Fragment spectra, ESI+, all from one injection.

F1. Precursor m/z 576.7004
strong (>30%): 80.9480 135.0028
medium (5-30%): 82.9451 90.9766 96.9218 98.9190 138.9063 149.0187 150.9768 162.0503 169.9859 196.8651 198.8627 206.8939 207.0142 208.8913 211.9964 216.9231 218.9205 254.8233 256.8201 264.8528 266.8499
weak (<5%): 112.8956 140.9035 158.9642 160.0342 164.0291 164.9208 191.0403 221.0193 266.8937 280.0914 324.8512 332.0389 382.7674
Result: Reads as inorganic or metal-containing ion. Observed at 0.3 min.

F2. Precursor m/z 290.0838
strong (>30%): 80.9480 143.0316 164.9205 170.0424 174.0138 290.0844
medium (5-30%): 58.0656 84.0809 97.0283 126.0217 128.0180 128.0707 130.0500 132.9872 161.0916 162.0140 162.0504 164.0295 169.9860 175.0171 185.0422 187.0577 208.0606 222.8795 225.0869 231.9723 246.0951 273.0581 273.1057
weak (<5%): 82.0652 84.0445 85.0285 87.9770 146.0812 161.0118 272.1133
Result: Losses from the precursor: NH3 to 273.0581. Fragments with one fitting formula: 130.0500 C5H8NO3+, 128.0707 C6H10NO2+, 97.0283 C5H5O2+, 84.0809 C5H10N+, 58.0656 C3H8N+. Observed at 0.3 min.

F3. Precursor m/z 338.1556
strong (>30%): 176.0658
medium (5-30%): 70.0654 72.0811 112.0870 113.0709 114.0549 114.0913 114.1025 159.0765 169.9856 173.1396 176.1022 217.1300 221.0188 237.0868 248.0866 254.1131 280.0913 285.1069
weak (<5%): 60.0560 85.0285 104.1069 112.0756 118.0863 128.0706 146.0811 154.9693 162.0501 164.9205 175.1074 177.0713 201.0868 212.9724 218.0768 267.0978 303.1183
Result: Ion formula probably C12H24N3O8+. Observed at 0.3 min.
Annotated peaks: 267.0978: C12H15N2O5+ | 254.1131: C11H16N3O4+ | 237.0868: C11H13N2O4+ | 176.1022: C6H14N3O3+ | 176.0658: C5H10N3O4+ | 159.0765: C6H11N2O3+ | 146.0811: C6H12NO3+ | 128.0706: C6H10NO2+ | 114.1025: C5H12N3+ | 114.0913: C6H12NO+ | 114.0549: C5H8NO2+ | 113.0709: C5H9N2O+ | 112.0870: C5H10N3+ | 112.0756: C6H10NO+ | 72.0811: C4H10N+ | 70.0654: C4H8N+

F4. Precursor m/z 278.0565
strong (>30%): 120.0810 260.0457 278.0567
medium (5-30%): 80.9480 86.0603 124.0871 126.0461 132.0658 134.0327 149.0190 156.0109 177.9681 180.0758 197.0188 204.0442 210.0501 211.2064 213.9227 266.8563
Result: Losses from the precursor: H2O to 260.0457. Fragments with one fitting formula: 124.0871 C6H10N3+, 120.0810 C8H10N+, 86.0603 C4H8NO+. Often a marker: 120.0810 (phenylalanine immonium); isomers are possible. Formula candidates: C10H13N3NaO3S+ 0.14. Observed at 0.7 min.

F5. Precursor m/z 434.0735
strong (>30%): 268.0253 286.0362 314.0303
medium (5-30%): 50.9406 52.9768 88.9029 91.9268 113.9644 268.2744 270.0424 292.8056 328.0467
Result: Reads as metal adduct ion. Observed at 0.8 min.

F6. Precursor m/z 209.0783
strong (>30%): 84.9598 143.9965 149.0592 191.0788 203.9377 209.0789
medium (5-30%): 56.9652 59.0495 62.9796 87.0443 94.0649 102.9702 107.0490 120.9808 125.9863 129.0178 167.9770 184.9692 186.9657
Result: Fragments with one fitting formula: 87.0443 C4H7O2+, 59.0495 C3H7O+. Observed at 0.9 min.

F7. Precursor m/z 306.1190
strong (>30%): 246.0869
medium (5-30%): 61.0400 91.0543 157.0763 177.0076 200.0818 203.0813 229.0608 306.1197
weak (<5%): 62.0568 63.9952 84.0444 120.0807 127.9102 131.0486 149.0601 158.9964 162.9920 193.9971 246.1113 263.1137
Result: Fragments with one fitting formula: 91.0543 C7H7+. Often a marker: 91.0543 (benzyl or tropylium); isomers are possible. Observed at 1.1 min.

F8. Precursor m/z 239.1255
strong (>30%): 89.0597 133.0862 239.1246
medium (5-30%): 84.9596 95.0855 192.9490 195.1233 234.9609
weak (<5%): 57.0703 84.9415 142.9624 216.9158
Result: Fragments with one fitting formula: 133.0862 C6H13O3+, 95.0855 C7H11+, 89.0597 C4H9O2+. Often a marker: 133.0862 (polyethylene glycol unit), 89.0597 (polyethylene glycol unit); isomers are possible. Observed at 1.5 min.

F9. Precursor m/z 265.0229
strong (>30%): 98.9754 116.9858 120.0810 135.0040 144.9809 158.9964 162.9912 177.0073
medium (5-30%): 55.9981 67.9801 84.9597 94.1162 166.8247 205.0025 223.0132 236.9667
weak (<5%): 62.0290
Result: Reads as calcium adduct ion (CaC7H13O8+). This scan alone may not settle the call. Observed at 1.6 min.

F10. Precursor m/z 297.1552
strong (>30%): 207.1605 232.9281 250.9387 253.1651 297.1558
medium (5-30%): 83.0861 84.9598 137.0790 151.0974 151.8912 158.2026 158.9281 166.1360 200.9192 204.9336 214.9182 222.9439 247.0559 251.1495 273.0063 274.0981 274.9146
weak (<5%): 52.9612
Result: Losses from the precursor: CO2 to 253.1651, CH2O2 to 251.1495. Fragments with one fitting formula: 83.0861 C6H11+. Observed at 2.0 min.

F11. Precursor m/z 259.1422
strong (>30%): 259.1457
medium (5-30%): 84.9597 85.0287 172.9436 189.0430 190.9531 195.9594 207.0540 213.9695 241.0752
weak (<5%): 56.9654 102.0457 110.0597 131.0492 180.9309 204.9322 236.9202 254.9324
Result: Fragments with one fitting formula: 110.0597 C6H8NO+, 85.0287 C4H5O2+. Observed at 2.6 min.

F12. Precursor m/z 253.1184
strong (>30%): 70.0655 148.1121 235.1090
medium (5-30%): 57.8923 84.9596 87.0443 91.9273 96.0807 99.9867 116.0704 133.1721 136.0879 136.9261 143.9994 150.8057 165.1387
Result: Ion formula probably C12H17N2O4+. Observed at 2.9 min.
Annotated peaks: 165.1387: C10H17N2+ | 148.1121: C10H14N+ | 116.0704: C5H10NO2+ | 96.0807: C6H10N+ | 87.0443: C4H7O2+ | 70.0655: C4H8N+
Ranked candidates for C12H16N2O4 [M+H]+: 8% 4-[[(4S)-4-amino-4-carboxybutyl]amino]benzoic acid, NC(CCCNc1ccc(C(=O)O)cc1)C(=O)O | 4% 3-ethyl-2,5-pyrazinedipropanoic acid, CCc1nc(CCC(=O)O)cnc1CCC(=O)O | 88% something else

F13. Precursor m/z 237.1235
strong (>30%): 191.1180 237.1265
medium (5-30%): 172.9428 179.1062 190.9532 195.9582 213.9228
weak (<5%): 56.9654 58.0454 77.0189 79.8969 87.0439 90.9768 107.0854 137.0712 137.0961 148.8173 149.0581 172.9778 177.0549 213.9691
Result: Likely formula C12H16N2O3 ([M+H]+, ion C12H17N2O3+). Observed at 3.3 min.
Annotated peaks: 191.1180: C11H15N2O+ | 179.1062: C11H15O2+
Ranked candidates for C12H16N2O3 [M+H]+: 29% 4-methyl-2-(pyridine-3-carbonylamino)pentanoic acid, CC(C)CC(NC(=O)c1cccnc1)C(=O)O | 71% something else

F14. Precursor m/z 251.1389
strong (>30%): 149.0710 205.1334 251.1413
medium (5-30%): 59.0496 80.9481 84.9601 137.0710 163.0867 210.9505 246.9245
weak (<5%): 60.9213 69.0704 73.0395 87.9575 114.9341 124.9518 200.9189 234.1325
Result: Losses from the precursor: CH2O2 to 205.1334. Formula candidates: C13H19N2O3+ 0.90. If right, neutral C13H18N2O3, [M+H]+. If C13H19N2O3+: fragments: 205.1334 C12H17N2O+, 163.0867 C9H11N2O+, 149.0710 C8H9N2O+, 137.0710 C7H9N2O+, 69.0704 C5H9+, 59.0496 C3H7O+. Observed at 3.6 min.

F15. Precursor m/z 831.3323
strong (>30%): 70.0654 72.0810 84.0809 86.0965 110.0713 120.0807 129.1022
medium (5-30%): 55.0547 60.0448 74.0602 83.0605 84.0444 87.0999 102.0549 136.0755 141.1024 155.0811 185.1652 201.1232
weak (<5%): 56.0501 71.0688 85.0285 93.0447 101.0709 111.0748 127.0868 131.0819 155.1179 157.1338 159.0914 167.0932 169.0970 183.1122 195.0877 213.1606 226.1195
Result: Fragments with one fitting formula: 155.0811 C7H11N2O2+, 141.1024 C7H13N2O+, 136.0755 C8H10NO+, 129.1022 C6H13N2O+, 120.0807 C8H10N+, 110.0713 C5H8N3+, 102.0549 C4H8NO2+, 86.0965 C5H12N+, 84.0809 C5H10N+, 84.0444 C4H6NO+, 83.0605 C4H7N2+, 74.0602 C3H8NO+, 72.0810 C4H10N+, 70.0654 C4H8N+, 60.0448 C2H6NO+, 55.0547 C4H7+. Often a marker: 120.0807 (phenylalanine immonium), 110.0713 (histidine immonium), 86.0965 (leucine or isoleucine immonium); isomers are possible. Observed at 4.4 min.
